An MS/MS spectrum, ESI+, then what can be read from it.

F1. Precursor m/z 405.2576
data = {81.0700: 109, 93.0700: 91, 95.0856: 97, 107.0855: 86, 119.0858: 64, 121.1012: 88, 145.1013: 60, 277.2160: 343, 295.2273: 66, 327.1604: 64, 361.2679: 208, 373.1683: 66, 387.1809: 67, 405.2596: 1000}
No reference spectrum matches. Ranked ion formulas (unconfirmed): C23H37N2O2S+, score 0.25. Precursor loses CO2 to 361.2679. By mass alone: 145.1013 C11H13+, 121.1012 C9H13+, 119.0858 C9H11+, 107.0855 C8H11+, 95.0856 C7H11+, 93.0700 C7H9+, 81.0700 C6H9+. RT = 451 s

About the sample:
Source given for the study: environmental samples
Acquired on: Q Exactive
Study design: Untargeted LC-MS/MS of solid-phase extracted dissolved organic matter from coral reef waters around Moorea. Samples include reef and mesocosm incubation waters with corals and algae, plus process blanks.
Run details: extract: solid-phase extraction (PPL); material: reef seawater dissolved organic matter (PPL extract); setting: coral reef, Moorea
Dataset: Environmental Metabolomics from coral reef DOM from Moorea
